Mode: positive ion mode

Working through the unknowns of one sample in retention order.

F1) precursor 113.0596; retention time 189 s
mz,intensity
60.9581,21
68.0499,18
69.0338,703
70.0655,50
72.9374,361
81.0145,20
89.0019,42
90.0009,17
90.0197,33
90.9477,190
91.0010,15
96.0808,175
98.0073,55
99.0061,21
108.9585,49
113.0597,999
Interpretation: Composition C6H9O2+; not identified further.

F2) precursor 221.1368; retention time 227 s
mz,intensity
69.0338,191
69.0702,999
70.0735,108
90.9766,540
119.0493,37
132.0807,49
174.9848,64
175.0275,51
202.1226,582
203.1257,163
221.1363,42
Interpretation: Ion C13H18NO2+, likely [M+H]+ of C13H17NO2; structure open. The selected precursor is its M+1 isotope peak. Confidence 0.84.

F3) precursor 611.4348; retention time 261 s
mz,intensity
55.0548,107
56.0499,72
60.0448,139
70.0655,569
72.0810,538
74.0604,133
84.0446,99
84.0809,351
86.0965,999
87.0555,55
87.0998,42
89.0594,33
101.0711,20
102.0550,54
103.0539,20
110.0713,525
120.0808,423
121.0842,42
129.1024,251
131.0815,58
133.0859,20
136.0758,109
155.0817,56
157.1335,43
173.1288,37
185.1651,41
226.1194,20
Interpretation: Fragments with one fitting formula: 155.0817 C7H11N2O2+, 136.0758 C8H10NO+, 131.0815 C5H11N2O2+, 129.1024 C6H13N2O+, 120.0808 C8H10N+, 110.0713 C5H8N3+, 102.0550 C4H8NO2+, 87.0555 C3H7N2O+, 86.0965 C5H12N+, 84.0809 C5H10N+, 84.0446 C4H6NO+, 74.0604 C3H8NO+, 72.0810 C4H10N+, 70.0655 C4H8N+, 60.0448 C2H6NO+, 56.0499 C3H6N+, 55.0548 C4H7+. Commonly read as 120.0808 (phenylalanine immonium), 110.0713 (histidine immonium), 86.0965 (leucine or isoleucine immonium), though other structures fit. No confident formula. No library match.

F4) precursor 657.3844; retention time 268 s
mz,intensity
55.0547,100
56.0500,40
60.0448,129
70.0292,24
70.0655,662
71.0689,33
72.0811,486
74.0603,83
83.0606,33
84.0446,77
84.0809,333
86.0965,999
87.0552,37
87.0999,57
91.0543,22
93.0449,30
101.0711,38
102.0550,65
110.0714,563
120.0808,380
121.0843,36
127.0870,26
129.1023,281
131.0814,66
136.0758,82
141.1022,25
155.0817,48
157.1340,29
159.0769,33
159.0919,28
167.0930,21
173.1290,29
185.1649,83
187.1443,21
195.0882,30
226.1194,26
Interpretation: Fragments with one fitting formula: 136.0758 C8H10NO+, 131.0814 C5H11N2O2+, 129.1023 C6H13N2O+, 120.0808 C8H10N+, 110.0714 C5H8N3+, 102.0550 C4H8NO2+, 86.0965 C5H12N+, 84.0809 C5H10N+, 84.0446 C4H6NO+, 74.0603 C3H8NO+, 72.0811 C4H10N+, 70.0655 C4H8N+, 60.0448 C2H6NO+, 55.0547 C4H7+. Commonly read as 120.0808 (phenylalanine immonium), 110.0714 (histidine immonium), 86.0965 (leucine or isoleucine immonium), though other structures fit. No confident formula. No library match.

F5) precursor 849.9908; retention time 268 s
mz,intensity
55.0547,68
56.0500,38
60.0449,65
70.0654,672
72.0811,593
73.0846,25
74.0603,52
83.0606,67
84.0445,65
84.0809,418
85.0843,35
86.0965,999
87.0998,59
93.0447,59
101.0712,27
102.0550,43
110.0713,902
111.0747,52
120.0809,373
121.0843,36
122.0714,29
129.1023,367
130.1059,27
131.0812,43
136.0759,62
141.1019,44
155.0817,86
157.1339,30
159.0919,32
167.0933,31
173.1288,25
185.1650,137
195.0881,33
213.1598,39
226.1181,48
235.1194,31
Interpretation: Fragments with one fitting formula: 155.0817 C7H11N2O2+, 136.0759 C8H10NO+, 129.1023 C6H13N2O+, 120.0809 C8H10N+, 110.0713 C5H8N3+, 93.0447 C5H5N2+, 86.0965 C5H12N+, 84.0809 C5H10N+, 84.0445 C4H6NO+, 83.0606 C4H7N2+, 74.0603 C3H8NO+, 72.0811 C4H10N+, 70.0654 C4H8N+, 60.0449 C2H6NO+, 55.0547 C4H7+. Commonly read as 120.0809 (phenylalanine immonium), 110.0713 (histidine immonium), 86.0965 (leucine or isoleucine immonium), though other structures fit. No confident formula. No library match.

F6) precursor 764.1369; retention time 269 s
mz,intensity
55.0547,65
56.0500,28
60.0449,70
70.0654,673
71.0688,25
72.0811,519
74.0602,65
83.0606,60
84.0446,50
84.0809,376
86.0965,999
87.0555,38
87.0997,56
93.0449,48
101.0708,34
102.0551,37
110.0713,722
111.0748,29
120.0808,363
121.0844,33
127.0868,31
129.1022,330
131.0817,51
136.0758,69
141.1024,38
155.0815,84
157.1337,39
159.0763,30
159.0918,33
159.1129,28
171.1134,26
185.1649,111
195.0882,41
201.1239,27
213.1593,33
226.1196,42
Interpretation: Fragments with one fitting formula: 155.0815 C7H11N2O2+, 136.0758 C8H10NO+, 131.0817 C5H11N2O2+, 129.1022 C6H13N2O+, 120.0808 C8H10N+, 110.0713 C5H8N3+, 86.0965 C5H12N+, 84.0809 C5H10N+, 84.0446 C4H6NO+, 83.0606 C4H7N2+, 74.0602 C3H8NO+, 72.0811 C4H10N+, 70.0654 C4H8N+, 60.0449 C2H6NO+, 55.0547 C4H7+. Commonly read as 120.0808 (phenylalanine immonium), 110.0713 (histidine immonium), 86.0965 (leucine or isoleucine immonium), though other structures fit. No confident formula. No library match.

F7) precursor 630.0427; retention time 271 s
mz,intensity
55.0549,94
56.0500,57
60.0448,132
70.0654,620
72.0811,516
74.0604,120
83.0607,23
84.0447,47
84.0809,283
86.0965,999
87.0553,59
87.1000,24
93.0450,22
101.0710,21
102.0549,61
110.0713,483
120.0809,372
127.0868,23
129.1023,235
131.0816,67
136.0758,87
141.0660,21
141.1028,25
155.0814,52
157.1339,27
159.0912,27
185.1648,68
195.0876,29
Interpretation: Fragments with one fitting formula: 155.0814 C7H11N2O2+, 136.0758 C8H10NO+, 131.0816 C5H11N2O2+, 129.1023 C6H13N2O+, 120.0809 C8H10N+, 110.0713 C5H8N3+, 102.0549 C4H8NO2+, 87.0553 C3H7N2O+, 86.0965 C5H12N+, 84.0809 C5H10N+, 74.0604 C3H8NO+, 72.0811 C4H10N+, 70.0654 C4H8N+, 60.0448 C2H6NO+, 56.0500 C3H6N+, 55.0549 C4H7+. Commonly read as 120.0809 (phenylalanine immonium), 110.0713 (histidine immonium), 86.0965 (leucine or isoleucine immonium), though other structures fit. No confident formula. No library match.

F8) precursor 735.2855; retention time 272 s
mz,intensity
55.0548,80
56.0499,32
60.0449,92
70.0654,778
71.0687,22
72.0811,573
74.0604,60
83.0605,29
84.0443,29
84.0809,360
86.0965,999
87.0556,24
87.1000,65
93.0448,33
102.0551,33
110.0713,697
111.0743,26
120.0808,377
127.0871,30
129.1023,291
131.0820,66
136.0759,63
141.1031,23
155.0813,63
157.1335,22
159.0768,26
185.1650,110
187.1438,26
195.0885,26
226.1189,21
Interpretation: Fragments with one fitting formula: 155.0813 C7H11N2O2+, 136.0759 C8H10NO+, 131.0820 C5H11N2O2+, 129.1023 C6H13N2O+, 120.0808 C8H10N+, 110.0713 C5H8N3+, 86.0965 C5H12N+, 84.0809 C5H10N+, 74.0604 C3H8NO+, 72.0811 C4H10N+, 70.0654 C4H8N+, 60.0449 C2H6NO+, 55.0548 C4H7+. Commonly read as 120.0808 (phenylalanine immonium), 110.0713 (histidine immonium), 86.0965 (leucine or isoleucine immonium), though other structures fit. No confident formula. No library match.

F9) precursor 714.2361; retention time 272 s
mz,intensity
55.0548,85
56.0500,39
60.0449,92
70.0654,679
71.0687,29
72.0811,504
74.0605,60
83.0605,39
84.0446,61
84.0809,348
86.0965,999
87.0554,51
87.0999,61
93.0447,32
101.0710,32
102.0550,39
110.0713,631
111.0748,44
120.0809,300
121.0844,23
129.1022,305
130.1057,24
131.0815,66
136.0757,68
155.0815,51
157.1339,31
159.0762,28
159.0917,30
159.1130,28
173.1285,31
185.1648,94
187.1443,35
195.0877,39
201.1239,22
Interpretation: Fragments with one fitting formula: 155.0815 C7H11N2O2+, 136.0757 C8H10NO+, 131.0815 C5H11N2O2+, 129.1022 C6H13N2O+, 120.0809 C8H10N+, 110.0713 C5H8N3+, 87.0554 C3H7N2O+, 86.0965 C5H12N+, 84.0809 C5H10N+, 84.0446 C4H6NO+, 74.0605 C3H8NO+, 72.0811 C4H10N+, 70.0654 C4H8N+, 60.0449 C2H6NO+, 55.0548 C4H7+. Commonly read as 120.0809 (phenylalanine immonium), 110.0713 (histidine immonium), 86.0965 (leucine or isoleucine immonium), though other structures fit. Tentative formulas, best first: C30H40N3O17+ (score 0.22, explains 92%). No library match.

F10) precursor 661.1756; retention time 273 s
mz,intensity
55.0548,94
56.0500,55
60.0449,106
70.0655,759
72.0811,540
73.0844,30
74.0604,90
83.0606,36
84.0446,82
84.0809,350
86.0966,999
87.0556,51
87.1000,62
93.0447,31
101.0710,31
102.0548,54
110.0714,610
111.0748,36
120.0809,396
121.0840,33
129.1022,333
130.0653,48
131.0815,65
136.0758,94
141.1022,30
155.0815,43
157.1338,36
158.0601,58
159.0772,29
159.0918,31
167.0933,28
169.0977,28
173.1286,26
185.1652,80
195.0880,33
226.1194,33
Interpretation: Fragments with one fitting formula: 136.0758 C8H10NO+, 131.0815 C5H11N2O2+, 129.1022 C6H13N2O+, 120.0809 C8H10N+, 110.0714 C5H8N3+, 102.0548 C4H8NO2+, 87.0556 C3H7N2O+, 86.0966 C5H12N+, 84.0809 C5H10N+, 84.0446 C4H6NO+, 74.0604 C3H8NO+, 72.0811 C4H10N+, 70.0655 C4H8N+, 60.0449 C2H6NO+, 56.0500 C3H6N+, 55.0548 C4H7+. Commonly read as 120.0809 (phenylalanine immonium), 110.0714 (histidine immonium), 86.0966 (leucine or isoleucine immonium), though other structures fit. No confident formula. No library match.

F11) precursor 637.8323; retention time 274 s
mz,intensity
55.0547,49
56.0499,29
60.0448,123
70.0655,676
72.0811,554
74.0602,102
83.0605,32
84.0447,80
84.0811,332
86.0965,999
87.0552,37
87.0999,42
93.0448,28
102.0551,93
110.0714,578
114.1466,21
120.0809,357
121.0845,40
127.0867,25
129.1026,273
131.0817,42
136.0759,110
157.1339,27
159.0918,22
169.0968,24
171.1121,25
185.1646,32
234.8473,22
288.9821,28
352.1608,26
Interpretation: Fragments with one fitting formula: 136.0759 C8H10NO+, 129.1026 C6H13N2O+, 120.0809 C8H10N+, 110.0714 C5H8N3+, 102.0551 C4H8NO2+, 86.0965 C5H12N+, 84.0811 C5H10N+, 84.0447 C4H6NO+, 74.0602 C3H8NO+, 72.0811 C4H10N+, 70.0655 C4H8N+, 60.0448 C2H6NO+. Commonly read as 120.0809 (phenylalanine immonium), 110.0714 (histidine immonium), 86.0965 (leucine or isoleucine immonium), though other structures fit. No confident formula. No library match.

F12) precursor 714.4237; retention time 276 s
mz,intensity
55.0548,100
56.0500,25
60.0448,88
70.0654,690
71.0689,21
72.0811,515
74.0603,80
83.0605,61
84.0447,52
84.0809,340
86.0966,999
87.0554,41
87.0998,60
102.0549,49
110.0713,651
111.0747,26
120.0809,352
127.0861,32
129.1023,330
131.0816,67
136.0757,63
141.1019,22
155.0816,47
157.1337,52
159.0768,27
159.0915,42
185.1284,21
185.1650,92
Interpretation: Fragments with one fitting formula: 157.1337 C8H17N2O+, 136.0757 C8H10NO+, 131.0816 C5H11N2O2+, 129.1023 C6H13N2O+, 120.0809 C8H10N+, 110.0713 C5H8N3+, 86.0966 C5H12N+, 84.0809 C5H10N+, 84.0447 C4H6NO+, 83.0605 C4H7N2+, 74.0603 C3H8NO+, 72.0811 C4H10N+, 70.0654 C4H8N+, 60.0448 C2H6NO+, 55.0548 C4H7+. Commonly read as 120.0809 (phenylalanine immonium), 110.0713 (histidine immonium), 86.0966 (leucine or isoleucine immonium), though other structures fit. No confident formula. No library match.

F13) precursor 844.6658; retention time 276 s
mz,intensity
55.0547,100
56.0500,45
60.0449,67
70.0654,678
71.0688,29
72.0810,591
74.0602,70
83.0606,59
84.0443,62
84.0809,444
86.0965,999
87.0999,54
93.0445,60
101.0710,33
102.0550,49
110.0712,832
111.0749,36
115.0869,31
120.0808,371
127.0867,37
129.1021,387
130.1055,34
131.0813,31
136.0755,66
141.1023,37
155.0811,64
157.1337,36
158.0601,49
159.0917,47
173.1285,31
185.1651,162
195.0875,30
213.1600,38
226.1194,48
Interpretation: Ion formula probably C46H90N3O10+. Another ion of the same compound would help confirm this. Confidence 0.52.
Assigned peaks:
  55.0547 C4H7+
  56.0500 C3H6N+
  60.0449 C2H6NO+
  70.0654 C4H8N+
  72.0810 C4H10N+
  74.0602 C3H8NO+
  83.0606 C4H7N2+
  84.0443 C4H6NO+
  84.0809 C5H10N+
  86.0965 C5H12N+
  93.0445 C5H5N2+
  102.0550 C4H8NO2+
  110.0712 C5H8N3+
  120.0808 C8H10N+
  129.1021 C6H13N2O+
  136.0755 C8H10NO+
  155.0811 C7H11N2O2+
  158.0601 C10H8NO+
  159.0917 C10H11N2+
  185.1651 C10H21N2O+
  226.1194 C10H16N3O3+

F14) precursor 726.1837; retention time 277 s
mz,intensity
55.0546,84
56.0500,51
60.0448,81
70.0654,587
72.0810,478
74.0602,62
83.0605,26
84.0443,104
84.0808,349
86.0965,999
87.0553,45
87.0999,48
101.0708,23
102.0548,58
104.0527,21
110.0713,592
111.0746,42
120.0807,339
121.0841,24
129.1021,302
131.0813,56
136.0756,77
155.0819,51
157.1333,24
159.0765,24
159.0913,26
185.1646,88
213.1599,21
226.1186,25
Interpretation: Fragments with one fitting formula: 155.0819 C7H11N2O2+, 136.0756 C8H10NO+, 131.0813 C5H11N2O2+, 129.1021 C6H13N2O+, 120.0807 C8H10N+, 110.0713 C5H8N3+, 102.0548 C4H8NO2+, 86.0965 C5H12N+, 84.0808 C5H10N+, 84.0443 C4H6NO+, 74.0602 C3H8NO+, 72.0810 C4H10N+, 70.0654 C4H8N+, 60.0448 C2H6NO+, 56.0500 C3H6N+, 55.0546 C4H7+. Commonly read as 120.0807 (phenylalanine immonium), 110.0713 (histidine immonium), 86.0965 (leucine or isoleucine immonium), though other structures fit. Tentative formulas, best first: C26H36N3O21+ (score 0.10, explains 95%). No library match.

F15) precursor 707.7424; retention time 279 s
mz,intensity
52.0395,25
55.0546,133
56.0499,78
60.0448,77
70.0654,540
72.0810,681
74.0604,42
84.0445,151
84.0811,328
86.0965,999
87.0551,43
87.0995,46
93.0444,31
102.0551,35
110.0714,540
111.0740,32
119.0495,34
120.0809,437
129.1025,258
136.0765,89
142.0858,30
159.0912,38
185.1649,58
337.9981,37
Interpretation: Fragments with one fitting formula: 129.1025 C6H13N2O+, 120.0809 C8H10N+, 110.0714 C5H8N3+, 86.0965 C5H12N+, 84.0811 C5H10N+, 84.0445 C4H6NO+, 72.0810 C4H10N+, 70.0654 C4H8N+, 60.0448 C2H6NO+, 56.0499 C3H6N+, 55.0546 C4H7+. Commonly read as 120.0809 (phenylalanine immonium), 110.0714 (histidine immonium), 86.0965 (leucine or isoleucine immonium), though other structures fit. No confident formula. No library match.

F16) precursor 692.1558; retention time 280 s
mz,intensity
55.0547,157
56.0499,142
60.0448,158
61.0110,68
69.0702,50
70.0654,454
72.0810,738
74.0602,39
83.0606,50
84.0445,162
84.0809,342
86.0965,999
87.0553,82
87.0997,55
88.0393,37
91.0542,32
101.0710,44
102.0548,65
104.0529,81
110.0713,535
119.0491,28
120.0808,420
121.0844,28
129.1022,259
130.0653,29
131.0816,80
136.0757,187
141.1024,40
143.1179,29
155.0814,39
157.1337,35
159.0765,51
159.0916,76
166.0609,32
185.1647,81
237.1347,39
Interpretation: Fragments with one fitting formula: 159.0916 C10H11N2+, 159.0765 C6H11N2O3+, 136.0757 C8H10NO+, 131.0816 C5H11N2O2+, 129.1022 C6H13N2O+, 120.0808 C8H10N+, 110.0713 C5H8N3+, 102.0548 C4H8NO2+, 87.0553 C3H7N2O+, 86.0965 C5H12N+, 84.0809 C5H10N+, 84.0445 C4H6NO+, 83.0606 C4H7N2+, 72.0810 C4H10N+, 70.0654 C4H8N+, 60.0448 C2H6NO+, 56.0499 C3H6N+, 55.0547 C4H7+. Commonly read as 136.0757 (tyrosine immonium), 120.0808 (phenylalanine immonium), 110.0713 (histidine immonium), though other structures fit. No confident formula. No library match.
